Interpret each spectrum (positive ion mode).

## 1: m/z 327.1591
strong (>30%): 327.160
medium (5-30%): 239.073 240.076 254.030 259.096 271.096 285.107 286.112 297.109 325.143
Ion C20H23O4+, likely [M+H]+ of C20H22O4; structure open. Retention 0.6 min.

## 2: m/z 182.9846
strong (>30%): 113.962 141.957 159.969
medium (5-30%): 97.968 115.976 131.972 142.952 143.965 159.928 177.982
Reads as inorganic or metal-containing ion. Estimated probability 0.80. Retention 0.6 min.

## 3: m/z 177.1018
strong (>30%): 160.074 [C10H10NO+ loss of NH3]
medium (5-30%): 121.006 157.998 160.050 161.079
weak (<5%): 104.005 125.002 130.027 158.967 161.043
Ion C10H13N2O+, likely [M+H]+ of C10H12N2O; structure open. Estimated probability 0.79. Retention 0.7 min.

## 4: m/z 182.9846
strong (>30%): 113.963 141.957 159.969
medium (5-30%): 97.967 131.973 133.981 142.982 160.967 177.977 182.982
Reads as inorganic or metal-containing ion. Estimated probability 0.80. Retention 0.7 min.

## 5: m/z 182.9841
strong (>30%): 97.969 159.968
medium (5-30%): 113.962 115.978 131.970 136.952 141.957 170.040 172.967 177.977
Reads as inorganic or metal-containing ion. Estimated probability 0.80. Retention 0.7 min.

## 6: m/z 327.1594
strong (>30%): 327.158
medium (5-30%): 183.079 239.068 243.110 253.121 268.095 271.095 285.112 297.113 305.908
Ion formula C20H23O4+; adduct and structure open. Retention 0.7 min.

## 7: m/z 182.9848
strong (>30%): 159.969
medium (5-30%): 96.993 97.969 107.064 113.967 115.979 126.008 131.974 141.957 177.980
Reads as inorganic or metal-containing ion. Estimated probability 0.80. Retention 0.7 min.

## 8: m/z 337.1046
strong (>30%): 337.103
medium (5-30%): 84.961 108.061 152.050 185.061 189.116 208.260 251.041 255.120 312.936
Tentative composition C18H18NaO5+. Another ion of the same compound would help confirm this. Retention 0.7 min.

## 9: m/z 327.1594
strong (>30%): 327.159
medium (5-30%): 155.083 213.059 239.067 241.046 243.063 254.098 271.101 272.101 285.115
Tentative composition C20H23O4+. Retention 0.7 min.

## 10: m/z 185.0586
strong (>30%): 126.010 [C6H5ClN+ loss of CH5N3] 185.058 [C7H10ClN4+ (precursor)]
medium (5-30%): 133.978 142.987 160.970 172.968
weak (<5%): 96.994 107.059 [C6H7N2+ loss of CH3ClN2] 128.006 182.057
Tentative composition C7H10ClN4+. Estimated probability 0.60. Retention 0.7 min.

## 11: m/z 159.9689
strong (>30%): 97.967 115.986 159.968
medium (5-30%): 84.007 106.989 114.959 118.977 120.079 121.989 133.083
Reads as inorganic or metal-containing ion. This scan alone may not settle the call. Estimated probability 0.73. Retention 0.7 min.

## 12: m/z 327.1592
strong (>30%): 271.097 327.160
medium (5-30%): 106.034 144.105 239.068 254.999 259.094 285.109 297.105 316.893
Ion C20H23O4+, likely [M+H]+ of C20H22O4; structure open. Retention 0.7 min.

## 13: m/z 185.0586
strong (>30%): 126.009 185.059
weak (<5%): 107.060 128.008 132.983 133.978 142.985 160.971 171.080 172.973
Ranked ion formulas (unconfirmed): C12H9O2+, score 0.17. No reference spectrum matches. Retention 0.7 min.

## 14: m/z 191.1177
strong (>30%): 160.075 [C10H10NO+ loss of CH5N] 191.118 [C11H15N2O+ (precursor)]
medium (5-30%): 148.076 [C9H10NO+ loss of C2H5N] 158.967 160.178 161.077 162.008 164.053 179.033
weak (<5%): 166.089
Ion C11H15N2O+, likely [M+H]+ of C11H14N2O; structure open. This scan alone may not settle the call. Estimated probability 0.93. Retention 0.8 min.
Structure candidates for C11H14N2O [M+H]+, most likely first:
- N-Methylserotonin, CNCCc1c[nH]c2ccc(O)cc12 (0.22)
- Norpsilocin, CNCCc1c[nH]c2cccc(O)c12 (0.06)
- alline, CN1CCC2(O)c3ccccc3NC12 (0.04)
- other (0.68)

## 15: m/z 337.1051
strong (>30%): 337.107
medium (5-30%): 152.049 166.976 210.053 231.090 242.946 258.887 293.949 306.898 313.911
Tentative composition C18H18NaO5+. Another ion of the same compound would help confirm this. Retention 0.8 min.

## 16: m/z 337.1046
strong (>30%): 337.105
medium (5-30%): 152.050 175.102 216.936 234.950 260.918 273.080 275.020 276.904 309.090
Tentative composition C18H18NaO5+. This scan alone may not settle the call. Retention 0.8 min.

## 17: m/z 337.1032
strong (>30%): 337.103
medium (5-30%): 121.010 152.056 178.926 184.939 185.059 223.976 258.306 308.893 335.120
Tentative composition C18H18NaO5+. This scan alone may not settle the call. Retention 0.8 min.

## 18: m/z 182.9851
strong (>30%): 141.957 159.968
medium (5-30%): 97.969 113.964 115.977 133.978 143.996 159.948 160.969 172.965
Reads as inorganic or metal-containing ion. Estimated probability 0.80. Retention 0.9 min.

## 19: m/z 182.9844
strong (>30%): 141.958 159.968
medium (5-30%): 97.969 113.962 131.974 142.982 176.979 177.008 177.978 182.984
Reads as inorganic or metal-containing ion. Estimated probability 0.80. Retention 0.9 min.

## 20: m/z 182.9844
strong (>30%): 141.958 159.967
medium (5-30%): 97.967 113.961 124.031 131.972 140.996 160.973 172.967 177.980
Reads as inorganic or metal-containing ion. Estimated probability 0.80. Retention 0.9 min.

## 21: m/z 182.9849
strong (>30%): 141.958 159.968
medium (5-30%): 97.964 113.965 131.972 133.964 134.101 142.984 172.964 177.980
Reads as inorganic or metal-containing ion. Estimated probability 0.80. Retention 1.0 min.

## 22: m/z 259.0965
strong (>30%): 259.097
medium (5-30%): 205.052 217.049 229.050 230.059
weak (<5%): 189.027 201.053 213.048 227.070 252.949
Ion formula C15H15O4+; adduct and structure open. Retention 1.0 min.

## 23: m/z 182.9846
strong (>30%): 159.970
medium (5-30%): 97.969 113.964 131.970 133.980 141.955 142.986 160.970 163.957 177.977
Reads as inorganic or metal-containing ion. Estimated probability 0.80. Retention 1.0 min.

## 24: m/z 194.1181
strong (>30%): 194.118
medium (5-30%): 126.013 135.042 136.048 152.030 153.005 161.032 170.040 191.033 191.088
Tentative composition C11H16NO2+. This scan alone may not settle the call. Much of the strong signal is not assigned to this ion. Retention 1.0 min.

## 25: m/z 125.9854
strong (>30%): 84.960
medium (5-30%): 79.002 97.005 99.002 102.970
Probably not a sample metabolite as such: calcium adduct ion, CaC3H4NO2+. This scan alone may not settle the call. Estimated probability 0.88. Retention 1.0 min.

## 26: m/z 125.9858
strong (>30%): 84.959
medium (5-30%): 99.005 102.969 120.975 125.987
Probably not a sample metabolite as such: calcium adduct ion, CaC3H4NO2+. This scan alone may not settle the call. Estimated probability 0.87. Retention 1.0 min.

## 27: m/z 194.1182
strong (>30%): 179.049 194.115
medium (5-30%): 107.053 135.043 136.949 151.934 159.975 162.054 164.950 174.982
Tentative composition C11H16NO2+. This scan alone may not settle the call. Retention 1.0 min.

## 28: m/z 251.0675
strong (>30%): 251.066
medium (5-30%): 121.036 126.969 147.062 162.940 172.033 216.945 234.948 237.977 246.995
Tentative composition C14H12NaO3+. Another ion of the same compound would help confirm this. Retention 1.0 min.

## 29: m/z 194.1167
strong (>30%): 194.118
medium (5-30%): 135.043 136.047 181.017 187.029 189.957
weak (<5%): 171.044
Tentative composition C11H16NO2+. Retention 1.0 min.

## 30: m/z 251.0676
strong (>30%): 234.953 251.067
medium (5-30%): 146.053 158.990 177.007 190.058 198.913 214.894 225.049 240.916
Tentative composition C14H12NaO3+. Another ion of the same compound would help confirm this. Retention 1.1 min.

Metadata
Species: Citrus sinensis
Instrument: maXis 4G
Preparation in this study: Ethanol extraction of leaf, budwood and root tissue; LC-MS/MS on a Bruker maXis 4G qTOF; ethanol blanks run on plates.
This injection: strain: Ruby Red scion; disease rating: 4; genotype: rootstock 897 (Cleo x Flying Dragon Trifoliate); material: Roots; health: Sick; setting: orchard grove; extract: ethanol
Study: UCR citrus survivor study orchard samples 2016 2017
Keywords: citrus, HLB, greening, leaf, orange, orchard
